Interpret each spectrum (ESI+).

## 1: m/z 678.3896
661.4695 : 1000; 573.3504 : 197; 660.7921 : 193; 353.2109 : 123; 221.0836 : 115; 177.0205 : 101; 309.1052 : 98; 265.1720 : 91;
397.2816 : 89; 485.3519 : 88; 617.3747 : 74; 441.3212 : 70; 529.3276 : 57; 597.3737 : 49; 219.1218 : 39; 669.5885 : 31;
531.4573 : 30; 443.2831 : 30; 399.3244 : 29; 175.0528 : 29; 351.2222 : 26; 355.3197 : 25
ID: Composition C29H60NO16+; not identified further. This scan alone may not settle the call. Much of the strong signal is not assigned to this ion. tR 4.9 min.

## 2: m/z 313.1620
313.1613 : 1000 <precursor>; 181.0830 : 647 <C8H14NaO3+>; 183.0622 : 242 <C7H12NaO4+>; 195.0985 : 103 <C9H16NaO3+>; 255.1196 : 92 <C11H20NaO5+ (loss of C3H6O)>; 123.0414 : 82 <C5H8NaO2+>; 138.0648 : 69; 151.0722 : 35 <C7H12NaO2+>;
137.0569 : 22; 253.1766 : 21; 283.1145 : 19; 239.1247 : 15; 281.1342 : 13
ID: Likely formula C14H26O6 ([M+Na]+, ion C14H26NaO6+). tR 4.1 min.

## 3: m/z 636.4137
133.0855 : 1000 <C6H13O3+>; 177.1113 : 223 <C8H17O4+>; 99.0802 : 186 <C6H11O+>; 187.1318 : 143 <C10H19O3+>; 103.0387 : 134 <C4H7O3+>; 143.1060 : 130 <C8H15O2+>; 131.0698 : 60 <C6H11O3+>; 231.1571 : 56 <C12H23O4+>;
151.0959 : 45 <C6H15O4+>; 117.0543 : 38; 195.0979 : 33; 239.1481 : 30; 195.1227 : 28; 175.0968 : 25; 103.0747 : 24
ID: Tentative composition C28H62NO14+. tR 4.3 min.
Chance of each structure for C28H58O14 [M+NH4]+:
  0.08 OCCOCCOCCOCCOCCOCCOCCCCOCCOCCOCCOCCOCCOCCO (in silico)
  0.03 OCCOCCOCCOCCOCCOCCCCOCCOCCOCCOCCOCCOCCOCCO (in silico)
  0.89 other

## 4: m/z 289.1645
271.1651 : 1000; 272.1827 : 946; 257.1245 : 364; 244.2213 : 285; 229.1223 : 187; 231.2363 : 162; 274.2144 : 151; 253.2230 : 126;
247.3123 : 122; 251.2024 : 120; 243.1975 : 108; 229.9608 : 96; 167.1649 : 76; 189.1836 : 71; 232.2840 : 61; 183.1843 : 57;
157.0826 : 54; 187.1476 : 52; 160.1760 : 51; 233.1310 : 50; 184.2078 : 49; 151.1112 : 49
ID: Tentative composition C14H25O6+. This spectrum alone may not be enough to confirm it. Much of the strong signal is not assigned to this ion. tR 4.6 min.

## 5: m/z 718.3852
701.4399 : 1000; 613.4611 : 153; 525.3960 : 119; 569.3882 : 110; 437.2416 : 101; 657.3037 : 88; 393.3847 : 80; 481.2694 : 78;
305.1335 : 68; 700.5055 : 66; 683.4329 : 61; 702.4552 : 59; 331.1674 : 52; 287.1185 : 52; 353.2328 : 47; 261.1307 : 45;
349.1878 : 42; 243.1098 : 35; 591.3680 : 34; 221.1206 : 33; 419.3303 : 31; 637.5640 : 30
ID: Tentative composition C31H60NO17+. This scan alone may not settle the call. Much of the strong signal is not assigned to this ion. tR 4.8 min.

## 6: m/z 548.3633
133.0855 : 1000 <C6H13O3+>; 117.0543 : 642 <C5H9O3+>; 177.1115 : 206 <C8H17O4+>; 99.0803 : 164 <C6H11O+>; 143.1059 : 158 <C8H15O2+>; 187.1319 : 145 <C10H19O3+>; 288.1540 : 68; 161.0802 : 68 <C7H13O4+>;
231.1574 : 63 <C12H23O4+>; 266.1709 : 58; 249.1051 : 54; 131.0697 : 43 <C6H11O3+>; 103.0385 : 37; 293.1308 : 30; 463.2229 : 30; 531.3370 : 29;
151.0960 : 29; 175.0950 : 28; 195.1217 : 26; 221.1369 : 25; 117.0908 : 23; 239.1490 : 21
ID: Likely formula C24H50O12 ([M+NH4]+, ion C24H54NO12+). tR 4.0 min.

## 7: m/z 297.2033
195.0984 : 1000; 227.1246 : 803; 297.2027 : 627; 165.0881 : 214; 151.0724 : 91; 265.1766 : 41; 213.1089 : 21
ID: Ranked ion formulas (unconfirmed): C15H30NaO4+ (96% of fragment height). tR 3.9 min.

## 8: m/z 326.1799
309.1527 : 1000 <C13H25O8+ (loss of NH3)>; 221.0816 : 307; 133.0459 : 141; 177.0586 : 36; 308.2354 : 31; 326.1782 : 29 <precursor>; 89.0034 : 22
ID: [M+NH4]+ of C13H24O8; best candidate, uncertain: 1,3,6,9,12,15,18-heptaoxacycloicosan-2-one, O=C1OCCOCCOCCOCCOCCOCCO1. This scan alone may not settle the call. tR 4.2 min.
Chance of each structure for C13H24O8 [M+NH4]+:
  0.64 1,3,6,9,12,15,18-heptaoxacycloicosan-2-one, O=C1OCCOCCOCCOCCOCCOCCO1
  0.05 1,4,7,10,13,16-hexaoxacyclooctadecane-2-carboxylic acid, O=C(O)C1COCCOCCOCCOCCOCCO1
  0.31 other

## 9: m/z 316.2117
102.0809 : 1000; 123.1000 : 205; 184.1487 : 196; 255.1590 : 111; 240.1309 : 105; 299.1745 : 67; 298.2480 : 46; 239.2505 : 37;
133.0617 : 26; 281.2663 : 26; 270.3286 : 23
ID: Composition C16H30NO5+; not identified further. This scan alone may not settle the call. Much of the strong signal is not assigned to this ion. tR 4.8 min.

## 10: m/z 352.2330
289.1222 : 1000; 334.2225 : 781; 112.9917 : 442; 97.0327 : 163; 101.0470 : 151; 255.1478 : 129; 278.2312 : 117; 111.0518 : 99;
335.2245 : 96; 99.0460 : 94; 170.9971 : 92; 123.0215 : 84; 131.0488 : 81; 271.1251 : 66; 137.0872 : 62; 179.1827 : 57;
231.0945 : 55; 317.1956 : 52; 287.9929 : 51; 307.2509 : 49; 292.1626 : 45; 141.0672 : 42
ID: Composition C16H34NO7+; not identified further. This scan alone may not settle the call. Much of the strong signal is not assigned to this ion. tR 4.6 min.

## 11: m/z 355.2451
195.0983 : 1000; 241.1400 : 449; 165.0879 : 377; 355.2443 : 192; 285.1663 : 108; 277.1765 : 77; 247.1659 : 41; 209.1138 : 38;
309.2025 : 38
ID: No annotation. tR 5.0 min.

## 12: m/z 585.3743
585.3723 : 1000 <precursor>; 195.0981 : 655 <C6H15N2O5+>; 165.0877 : 243 <C5H13N2O4+>; 284.1846 : 238 <C15H26NO4+>; 102.0911 : 211 <C5H12NO+>; 385.2683 : 167 <C20H37N2O5+>; 207.0981 : 161 <C7H15N2O5+>; 283.1503 : 114 <C10H23N2O7+>;
184.1689 : 109 <C11H22NO+>; 202.1065 : 98 <C9H16NO4+>; 177.0877 : 70 <C6H13N2O4+>; 402.2112 : 62 <C19H32NO8+>; 271.1506 : 46 <C9H23N2O7+>; 485.2841 : 36 <C24H41N2O8+>; 123.1165 : 32 <C9H15+>; 467.3463 : 29 <C26H47N2O5+>;
302.1953 : 25; 163.0721 : 24; 241.1401 : 23; 253.1402 : 17; 485.3555 : 16; 128.1065 : 14
ID: Tentative composition C30H53N2O9+. tR 5.1 min.

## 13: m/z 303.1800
271.1518 : 1000 <C14H23O5+ (loss of CH4O)>; 285.3098 : 383; 229.0527 : 154; 286.2497 : 132; 243.1248 : 116; 255.2192 : 102; 257.2656 : 97; 239.2826 : 78;
155.1602 : 74; 215.1051 : 74 <C14H15O2+ (loss of CH12O4)>; 140.1134 : 71; 226.2664 : 68; 216.1950 : 58; 148.1141 : 55; 267.2506 : 53; 162.1122 : 51;
228.2772 : 51; 211.2335 : 44; 141.0393 : 42 <C3H9O6+>; 197.1531 : 40 <C12H21O2+>; 259.1889 : 40; 219.1012 : 40
ID: Tentative composition C15H27O6+. tR 4.2 min.

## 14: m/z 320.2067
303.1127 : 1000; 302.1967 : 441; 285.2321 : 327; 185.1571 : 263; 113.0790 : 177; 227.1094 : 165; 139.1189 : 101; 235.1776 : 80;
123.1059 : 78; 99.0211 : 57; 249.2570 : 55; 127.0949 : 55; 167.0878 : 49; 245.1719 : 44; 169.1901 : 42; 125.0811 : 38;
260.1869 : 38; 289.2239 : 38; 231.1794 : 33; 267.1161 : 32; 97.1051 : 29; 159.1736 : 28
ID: Composition C15H30NO6+; not identified further. This scan alone may not settle the call. Much of the strong signal is not assigned to this ion. tR 4.6 min.

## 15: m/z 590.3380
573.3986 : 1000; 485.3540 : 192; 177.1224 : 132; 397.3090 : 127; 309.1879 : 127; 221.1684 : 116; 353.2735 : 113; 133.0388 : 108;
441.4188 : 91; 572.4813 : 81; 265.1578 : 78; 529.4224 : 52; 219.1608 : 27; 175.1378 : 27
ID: Composition C25H52NO14+; not identified further. This scan alone may not settle the call. Much of the strong signal is not assigned to this ion. tR 4.7 min.

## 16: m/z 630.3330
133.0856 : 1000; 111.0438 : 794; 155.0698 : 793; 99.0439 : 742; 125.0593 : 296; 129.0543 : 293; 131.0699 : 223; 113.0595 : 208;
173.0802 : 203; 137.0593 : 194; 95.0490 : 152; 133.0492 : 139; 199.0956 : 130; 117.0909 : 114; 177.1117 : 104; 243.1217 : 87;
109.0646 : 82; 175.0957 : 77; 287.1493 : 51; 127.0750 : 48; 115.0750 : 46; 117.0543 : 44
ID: Ranked ion formulas (unconfirmed): C27H52NO15+ (100% of fragment height). tR 4.6 min.

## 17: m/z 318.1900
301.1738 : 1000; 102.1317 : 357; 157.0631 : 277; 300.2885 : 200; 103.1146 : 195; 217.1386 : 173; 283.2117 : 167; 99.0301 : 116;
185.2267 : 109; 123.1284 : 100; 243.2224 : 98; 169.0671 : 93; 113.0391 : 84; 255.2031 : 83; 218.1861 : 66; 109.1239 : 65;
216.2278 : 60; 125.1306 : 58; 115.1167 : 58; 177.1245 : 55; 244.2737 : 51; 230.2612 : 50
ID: Tentative composition C15H28NO6+. This scan alone may not settle the call. Much of the strong signal is not assigned to this ion. tR 5.0 min.

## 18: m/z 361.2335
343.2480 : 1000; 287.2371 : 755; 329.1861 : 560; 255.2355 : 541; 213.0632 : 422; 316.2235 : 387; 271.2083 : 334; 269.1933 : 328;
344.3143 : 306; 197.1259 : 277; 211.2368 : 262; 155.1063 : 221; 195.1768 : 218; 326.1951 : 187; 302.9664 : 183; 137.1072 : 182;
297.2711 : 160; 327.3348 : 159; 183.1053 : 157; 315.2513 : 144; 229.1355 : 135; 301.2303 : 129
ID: Mass differences fit H2O + NH3 to 326.1951. Small ions: 137.1072 C8H13N2+. tR 4.9 min.

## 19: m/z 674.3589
133.0856 : 1000 <C6H13O3+>; 111.0437 : 682 <C6H7O2+>; 99.0438 : 634 <C5H7O2+>; 155.0696 : 498 <C8H11O3+>; 129.0543 : 258 <C6H9O3+>; 125.0592 : 221 <C7H9O2+>; 113.0594 : 190 <C6H9O2+>; 131.0699 : 189 <C6H11O3+>;
137.0593 : 150 <C8H9O2+>; 95.0488 : 148 <C6H7O+>; 173.0801 : 133 <C8H13O4+>; 199.0955 : 120 <C10H15O4+>; 117.0906 : 109 <C6H13O2+>; 133.0493 : 98 <C5H9O4+>; 177.1109 : 92 <C8H17O4+>; 175.0967 : 78 <C8H15O4+>;
109.0283 : 56 <C6H5O2+>; 243.1226 : 52 <C12H19O5+>; 287.1479 : 45 <C14H23O6+>; 106.8907 : 44; 97.0640 : 43 <C6H9O+>; 101.0594 : 40 <C5H9O2+>
ID: Likely formula C29H52O16 ([M+NH4]+, ion C29H56NO16+). tR 4.8 min.

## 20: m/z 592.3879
133.0855 : 1000 <C6H13O3+>; 177.1115 : 213 <C8H17O4+>; 143.1061 : 190 <C8H15O2+>; 99.0802 : 172 <C6H11O+>; 187.1319 : 150 <C10H19O3+>; 103.0388 : 77 <C4H7O3+>; 131.0700 : 63 <C6H11O3+>; 195.1218 : 48 <C8H19O5+>;
231.1588 : 47 <C12H23O4+>; 117.0542 : 37; 151.0955 : 35; 175.0952 : 30; 239.1479 : 24; 283.1714 : 23; 507.2560 : 21
ID: Tentative composition C26H58NO13+. tR 4.3 min.
Chance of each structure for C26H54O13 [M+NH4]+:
  0.15 OCCOCCOCCOCCOCCOCCCCOCCOCCOCCOCCOCCOCCO
  0.85 other

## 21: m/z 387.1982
387.1983 : 1000 <precursor>; 255.1196 : 369 <C11H20NaO5+>; 195.0985 : 318 <C9H16NaO3+>; 183.0623 : 265 <C7H12NaO4+>; 313.1614 : 251 <C14H26NaO6+ (loss of C3H6O2)>; 181.0831 : 224 <C8H14NaO3+>; 123.0414 : 97 <C5H8NaO2+>; 137.0569 : 75 <C6H10NaO2+>;
253.1404 : 66 <C12H22NaO4+>; 239.1248 : 51 <C11H20NaO4+>; 197.0778 : 47 <C8H14NaO4+>; 138.0648 : 40; 139.0726 : 22 <C6H12NaO2+>; 165.0877 : 20 <C8H14NaO2+>; 207.0982 : 16 <C10H16NaO3+>; 357.1558 : 15;
125.0206 : 15 <C4H6NaO3+>; 152.0802 : 14; 297.1300 : 13; 237.1094 : 13; 95.0466 : 13; 237.1452 : 12
ID: Likely formula C17H32O8 ([M+Na]+, ion C17H32NaO8+). tR 4.4 min.

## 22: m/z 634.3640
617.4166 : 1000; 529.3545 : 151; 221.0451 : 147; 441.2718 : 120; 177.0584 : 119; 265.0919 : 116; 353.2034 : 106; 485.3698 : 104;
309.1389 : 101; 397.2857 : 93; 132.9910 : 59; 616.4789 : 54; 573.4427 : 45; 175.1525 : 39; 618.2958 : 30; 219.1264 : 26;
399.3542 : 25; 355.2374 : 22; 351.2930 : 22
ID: Composition C27H56NO15+; not identified further. This scan alone may not settle the call. Much of the strong signal is not assigned to this ion. tR 4.8 min.

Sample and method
Sample origin: Homo sapiens
MS platform: LTQ Orbitrap Velos
Preparation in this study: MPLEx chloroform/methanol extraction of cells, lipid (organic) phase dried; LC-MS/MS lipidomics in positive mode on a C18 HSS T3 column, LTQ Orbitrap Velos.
Time: 12 h
Material: primary lung fibroblasts
Treatment: icMERS-CoV infection
Method: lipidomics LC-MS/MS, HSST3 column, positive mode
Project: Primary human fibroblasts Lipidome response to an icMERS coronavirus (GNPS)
